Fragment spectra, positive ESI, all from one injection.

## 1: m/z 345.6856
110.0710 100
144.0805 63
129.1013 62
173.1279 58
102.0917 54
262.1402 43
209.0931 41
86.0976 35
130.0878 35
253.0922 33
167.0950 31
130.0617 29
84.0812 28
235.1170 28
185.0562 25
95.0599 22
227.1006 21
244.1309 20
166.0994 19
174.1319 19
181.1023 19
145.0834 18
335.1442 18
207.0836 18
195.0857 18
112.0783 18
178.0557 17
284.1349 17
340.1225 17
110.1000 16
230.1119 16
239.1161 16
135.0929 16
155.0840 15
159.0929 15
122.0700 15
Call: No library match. No formula scored well. Fragments with one fitting formula: 86.0976 C5H12N+, 84.0812 C5H10N+. Commonly read as 86.0976 (leucine or isoleucine immonium), 84.0812 (lysine or pipecolate immonium), though other structures fit. Elutes at 2.1 min.

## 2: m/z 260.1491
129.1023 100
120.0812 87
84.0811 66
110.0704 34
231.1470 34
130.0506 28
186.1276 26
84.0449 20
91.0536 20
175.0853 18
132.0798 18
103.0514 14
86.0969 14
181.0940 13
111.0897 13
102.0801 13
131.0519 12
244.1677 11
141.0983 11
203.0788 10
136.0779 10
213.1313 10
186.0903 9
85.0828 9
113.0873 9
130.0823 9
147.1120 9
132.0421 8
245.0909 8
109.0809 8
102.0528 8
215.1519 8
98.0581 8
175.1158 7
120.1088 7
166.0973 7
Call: Tentatively 1,N6-Hydroxy-epoxyoctenal-adenine, CCCCCC(O)c1cnc2c3[nH]cnc3ncn12 or a related isomer (C13H17N5O, [M+H]+). The call may need more than this one scan. Confidence 0.51. Elutes at 2.1 min.
Candidates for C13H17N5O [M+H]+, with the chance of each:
1,N6-Hydroxy-epoxyoctenal-adenine, CCCCCC(O)c1cnc2c3[nH]cnc3ncn12 0.38
none of these 0.62

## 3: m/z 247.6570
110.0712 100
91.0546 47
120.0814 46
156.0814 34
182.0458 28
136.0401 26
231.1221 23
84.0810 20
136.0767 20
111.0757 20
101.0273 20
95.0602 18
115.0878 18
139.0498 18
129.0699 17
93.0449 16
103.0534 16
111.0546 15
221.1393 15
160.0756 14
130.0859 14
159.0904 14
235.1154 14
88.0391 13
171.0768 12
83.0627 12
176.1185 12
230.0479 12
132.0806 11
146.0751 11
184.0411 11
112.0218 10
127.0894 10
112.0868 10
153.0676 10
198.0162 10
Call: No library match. No formula scored well. Elutes at 2.3 min.

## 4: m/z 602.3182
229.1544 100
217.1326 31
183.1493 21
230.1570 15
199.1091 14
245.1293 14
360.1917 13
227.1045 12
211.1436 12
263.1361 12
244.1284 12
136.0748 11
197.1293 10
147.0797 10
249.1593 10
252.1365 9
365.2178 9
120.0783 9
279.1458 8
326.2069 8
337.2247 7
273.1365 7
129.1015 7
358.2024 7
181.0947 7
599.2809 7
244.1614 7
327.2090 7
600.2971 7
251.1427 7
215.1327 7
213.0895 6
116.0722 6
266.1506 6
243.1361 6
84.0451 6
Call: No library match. No formula scored well. Fragments with one fitting formula: 116.0722 C5H10NO2+, 84.0451 C4H6NO+. Elutes at 3.9 min.

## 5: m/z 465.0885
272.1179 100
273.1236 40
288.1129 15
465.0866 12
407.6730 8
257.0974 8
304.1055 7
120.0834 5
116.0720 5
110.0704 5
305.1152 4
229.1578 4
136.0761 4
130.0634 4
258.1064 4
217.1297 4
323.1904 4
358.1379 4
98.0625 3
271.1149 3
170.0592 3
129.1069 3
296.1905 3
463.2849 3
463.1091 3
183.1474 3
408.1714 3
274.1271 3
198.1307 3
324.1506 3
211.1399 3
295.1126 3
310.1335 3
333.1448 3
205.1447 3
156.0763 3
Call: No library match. Candidate ion formulas, none certain: C19H21N4O6S2+, score 0.12. Elutes at 4.1 min.

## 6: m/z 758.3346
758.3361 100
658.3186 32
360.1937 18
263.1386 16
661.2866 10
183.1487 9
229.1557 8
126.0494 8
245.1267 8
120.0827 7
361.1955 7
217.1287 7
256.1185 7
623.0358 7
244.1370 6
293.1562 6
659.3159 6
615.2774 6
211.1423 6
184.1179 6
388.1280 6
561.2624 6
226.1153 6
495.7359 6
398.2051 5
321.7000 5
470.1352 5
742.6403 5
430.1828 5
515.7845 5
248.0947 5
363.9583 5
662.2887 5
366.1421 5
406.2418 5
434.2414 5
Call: Best ion formula, uncertain: C38H49N5NaO10+. This ion alone may not settle the call. Confidence 0.58. Elutes at 4.5 min.

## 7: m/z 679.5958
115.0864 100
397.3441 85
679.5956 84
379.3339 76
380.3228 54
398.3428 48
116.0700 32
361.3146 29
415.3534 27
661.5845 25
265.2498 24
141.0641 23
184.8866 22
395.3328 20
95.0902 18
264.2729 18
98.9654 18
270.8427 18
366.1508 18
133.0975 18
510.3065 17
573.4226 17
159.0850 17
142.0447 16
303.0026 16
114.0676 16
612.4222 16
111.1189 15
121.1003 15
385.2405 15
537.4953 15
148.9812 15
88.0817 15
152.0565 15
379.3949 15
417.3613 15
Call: Best ion formula, uncertain: C41H79N2O5+. Confidence 0.58. Elutes at 8.4 min.
Candidates, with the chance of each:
CCCCCCCCCCCCCCCC(O)CC(=O)OC(CCCCCCCCCCCCCCC)CC(=O)NC(CCCN)C(=O)O as [M+H-H2O]+ 0.30
CCCCCCCCC=CCCCCCCCC(=O)OC(CCCCCCCCC)CCCCCCCC(=O)NC(CCCN)C(=O)O as [M+H]+ 0.04
none of these 0.66

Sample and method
Source given for the study: environmental samples
MS platform: maXis
Preparation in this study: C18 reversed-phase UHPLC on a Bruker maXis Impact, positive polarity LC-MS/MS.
Setting: cave
Material: bacterial isolate
Project: Cave Bacteria Metabolic Profiling
